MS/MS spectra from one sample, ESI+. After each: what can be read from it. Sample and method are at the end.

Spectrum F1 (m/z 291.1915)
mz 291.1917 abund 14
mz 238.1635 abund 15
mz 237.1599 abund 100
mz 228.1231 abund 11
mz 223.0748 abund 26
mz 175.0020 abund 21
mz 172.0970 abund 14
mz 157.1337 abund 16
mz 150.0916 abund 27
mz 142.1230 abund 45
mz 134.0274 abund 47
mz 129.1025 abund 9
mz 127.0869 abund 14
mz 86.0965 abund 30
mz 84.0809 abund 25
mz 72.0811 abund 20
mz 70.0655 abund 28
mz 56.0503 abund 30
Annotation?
Best ion formula, uncertain: C13H27N2O5+. This ion alone may not settle the call. (p = 0.57). Elutes at 24 s.
Assigned peaks: 291.1917 = C13H27N2O5+ (precursor) | 237.1599 = C13H21N2O2+ (loss of 3 H2O) | 228.1231 = C11H18NO4+ (loss of C2H9NO) | 172.0970 = C8H14NO3+ | 157.1337 = C8H17N2O+ | 150.0916 = C9H12NO+ | 142.1230 = C8H16NO+ | 129.1025 = C6H13N2O+ | 127.0869 = C6H11N2O+ | 86.0965 = C5H12N+ | 84.0809 = C5H10N+ | 72.0811 = C4H10N+ | 70.0655 = C4H8N+ | 56.0503 = C3H6N+

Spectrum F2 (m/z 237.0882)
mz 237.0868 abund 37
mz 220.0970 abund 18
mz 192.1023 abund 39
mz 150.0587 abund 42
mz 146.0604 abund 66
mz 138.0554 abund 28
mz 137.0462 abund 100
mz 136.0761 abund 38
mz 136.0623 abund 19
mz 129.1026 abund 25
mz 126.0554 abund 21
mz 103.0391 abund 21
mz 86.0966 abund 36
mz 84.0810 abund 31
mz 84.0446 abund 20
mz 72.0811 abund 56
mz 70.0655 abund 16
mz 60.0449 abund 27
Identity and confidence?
Best ion formula, uncertain: C11H13N2O4+. A better scan would help confirm this. Elutes at 21 s.

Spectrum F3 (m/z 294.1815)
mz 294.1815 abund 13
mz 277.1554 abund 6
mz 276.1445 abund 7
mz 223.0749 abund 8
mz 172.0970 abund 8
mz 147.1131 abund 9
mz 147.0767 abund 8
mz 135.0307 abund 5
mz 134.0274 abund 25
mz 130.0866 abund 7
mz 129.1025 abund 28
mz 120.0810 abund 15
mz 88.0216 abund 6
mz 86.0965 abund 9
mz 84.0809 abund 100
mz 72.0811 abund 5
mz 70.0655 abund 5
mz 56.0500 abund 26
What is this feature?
[M+H]+ of C15H23N3O3; probably Lysylphenylalanine, NCCCCC(N)C(=O)NC(Cc1ccccc1)C(=O)O or a near isomer. Likely class: Carboxylic acids and derivatives. (p = 0.74). Elutes at 25 s.
Assigned peaks: 294.1815 = C15H24N3O3+ (precursor) | 277.1554 = C15H21N2O3+ (loss of NH3) | 172.0970 = C8H14NO3+ | 147.1131 = C6H15N2O2+ | 147.0767 = C5H11N2O3+ | 130.0866 = C6H12NO2+ | 129.1025 = C6H13N2O+ | 120.0810 = C8H10N+ | 86.0965 = C5H12N+ | 84.0809 = C5H10N+ | 72.0811 = C4H10N+ | 70.0655 = C4H8N+ | 56.0500 = C3H6N+
Structure candidates for C15H23N3O3 [M+H]+, most likely first: Lysylphenylalanine, NCCCCC(N)C(=O)NC(Cc1ccccc1)C(=O)O (0.74) | phenylalanyllysine, NCCCCC(NC(=O)C(N)Cc1ccccc1)C(=O)O (0.04) | none of these (0.22)

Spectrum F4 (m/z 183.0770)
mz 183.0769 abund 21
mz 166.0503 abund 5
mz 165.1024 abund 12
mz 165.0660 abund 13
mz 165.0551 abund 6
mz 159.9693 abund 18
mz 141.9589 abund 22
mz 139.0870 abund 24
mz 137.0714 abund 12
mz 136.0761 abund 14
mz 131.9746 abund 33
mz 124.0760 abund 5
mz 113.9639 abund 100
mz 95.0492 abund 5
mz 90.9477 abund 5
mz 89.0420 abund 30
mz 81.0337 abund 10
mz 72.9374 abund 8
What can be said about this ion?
Best ion formula, uncertain: C8H11N2O3+. This spectrum alone may not be enough to confirm it. Much of the strong signal is not assigned to this ion. Elutes at 37 s.

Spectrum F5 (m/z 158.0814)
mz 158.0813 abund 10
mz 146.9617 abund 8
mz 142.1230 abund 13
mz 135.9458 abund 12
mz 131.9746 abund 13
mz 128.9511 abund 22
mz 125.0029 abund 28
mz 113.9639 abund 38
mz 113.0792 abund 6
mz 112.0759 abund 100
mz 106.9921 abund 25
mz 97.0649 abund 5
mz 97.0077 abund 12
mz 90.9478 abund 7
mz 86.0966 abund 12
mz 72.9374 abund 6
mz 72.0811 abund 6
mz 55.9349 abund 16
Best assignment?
Ion C7H12NO3+, likely [M+H]+ of C7H11NO3; structure open. Much of the strong signal is not assigned to this ion. Elutes at 51 s.

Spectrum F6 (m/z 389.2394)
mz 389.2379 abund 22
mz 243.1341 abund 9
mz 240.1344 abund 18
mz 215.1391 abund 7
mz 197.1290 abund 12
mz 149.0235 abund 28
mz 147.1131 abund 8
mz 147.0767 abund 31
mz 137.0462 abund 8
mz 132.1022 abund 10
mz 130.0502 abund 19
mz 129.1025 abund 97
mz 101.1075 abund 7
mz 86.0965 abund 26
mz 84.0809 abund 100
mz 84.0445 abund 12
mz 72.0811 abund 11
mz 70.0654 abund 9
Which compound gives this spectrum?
[M+H]+ of C17H32N4O6; a weak lead is glutamylleucyllysine, CC(C)CC(NC(=O)C(N)CCC(=O)O)C(=O)NC(CCCCN)C(=O)O or something close to it. Likely class: Polypeptides. (p = 0.52). Elutes at 23 s.
Assigned peaks: 389.2379 = C17H33N4O6+ (precursor) | 243.1341 = C11H19N2O4+ | 240.1344 = C11H18N3O3+ | 215.1391 = C10H19N2O3+ | 197.1290 = C10H17N2O2+ | 149.0235 = C8H5O3+ | 147.1131 = C6H15N2O2+ | 147.0767 = C5H11N2O3+ | 137.0462 = C5H5N4O+ | 132.1022 = C6H14NO2+ | 130.0502 = C5H8NO3+ | 129.1025 = C6H13N2O+ | 101.1075 = C5H13N2+ | 86.0965 = C5H12N+ | 84.0809 = C5H10N+ | 84.0445 = C4H6NO+ | 72.0811 = C4H10N+ | 70.0654 = C4H8N+
Structure candidates for C17H32N4O6 [M+H]+, most likely first: glutamylleucyllysine, CC(C)CC(NC(=O)C(N)CCC(=O)O)C(=O)NC(CCCCN)C(=O)O (0.21) | leucylglutamyllysine, CC(C)CC(N)C(=O)NC(CCC(=O)O)C(=O)NC(CCCCN)C(=O)O (0.09) | glutamylisoleucyllysine, CCC(C)C(NC(=O)C(N)CCC(=O)O)C(=O)NC(CCCCN)C(=O)O (0.06) | IEK, CCC(C)C(N)C(=O)NC(CCC(=O)O)C(=O)NC(CCCCN)C(=O)O (0.04) | none of these (0.60)

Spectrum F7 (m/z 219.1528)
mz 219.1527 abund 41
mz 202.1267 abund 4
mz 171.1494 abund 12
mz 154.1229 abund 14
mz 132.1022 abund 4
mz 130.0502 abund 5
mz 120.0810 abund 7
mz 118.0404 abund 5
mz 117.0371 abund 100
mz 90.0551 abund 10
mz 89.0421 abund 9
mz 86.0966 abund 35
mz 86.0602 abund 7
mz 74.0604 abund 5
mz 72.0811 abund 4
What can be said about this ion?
Tentatively N-(5-aminopentyl)-4-methylsulfanylbutanamide, CSCCCC(=O)NCCCCCN (C10H22N2OS, [M+H]+). Likely class: Carboximidic acids and derivatives. (p = 0.69). Elutes at 50 s.
Assigned peaks: 219.1527 = C10H23N2OS+ (precursor) | 202.1267 = C10H20NOS+ (loss of NH3) | 171.1494 = C9H19N2O+ (loss of CH4S) | 154.1229 = C9H16NO+ (loss of CH7NS) | 120.0810 = C8H10N+ (loss of C2H13NOS) | 117.0371 = C5H9OS+ | 89.0421 = C4H9S+ | 86.0966 = C5H12N+ | 86.0602 = C4H8NO+ | 74.0604 = C3H8NO+ | 72.0811 = C4H10N+
Structure candidates for C10H22N2OS [M+H]+, most likely first: N-(5-aminopentyl)-4-methylsulfanylbutanamide, CSCCCC(=O)NCCCCCN (0.69) | none of these (0.31)

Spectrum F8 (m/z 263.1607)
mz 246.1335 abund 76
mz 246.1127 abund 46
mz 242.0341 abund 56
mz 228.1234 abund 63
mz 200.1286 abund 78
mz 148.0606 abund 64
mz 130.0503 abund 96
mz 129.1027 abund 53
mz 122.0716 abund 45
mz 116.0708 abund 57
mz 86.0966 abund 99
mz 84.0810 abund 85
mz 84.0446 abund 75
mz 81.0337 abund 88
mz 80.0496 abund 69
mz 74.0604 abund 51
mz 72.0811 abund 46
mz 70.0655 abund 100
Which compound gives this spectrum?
Best ion formula, uncertain: C11H23N2O5+. (p = 0.57). Elutes at 47 s.
Assigned peaks: 246.1335 = C11H20NO5+ (loss of NH3) | 228.1234 = C11H18NO4+ (loss of H2O + NH3) | 200.1286 = C10H18NO3+ (loss of CH5NO2) | 148.0606 = C5H10NO4+ | 130.0503 = C5H8NO3+ | 129.1027 = C6H13N2O+ | 116.0708 = C5H10NO2+ | 86.0966 = C5H12N+ | 84.0810 = C5H10N+ | 84.0446 = C4H6NO+ | 81.0337 = C5H5O+ | 80.0496 = C5H6N+ | 74.0604 = C3H8NO+ | 72.0811 = C4H10N+ | 70.0655 = C4H8N+

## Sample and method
Source: Homo sapiens
Acquired on: Q Exactive
Preparation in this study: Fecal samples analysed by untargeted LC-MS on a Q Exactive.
Study design: Untargeted LC-MS metabolomics of stool samples from people with inflammatory bowel disease. The runs include solvent blanks and pooled QC mixes alongside the fecal samples. No intervention or comparison groups are defined.
Material: feces
Clinical group: inflammatory bowel disease
Title: IBD Stool Samples Metabolomics
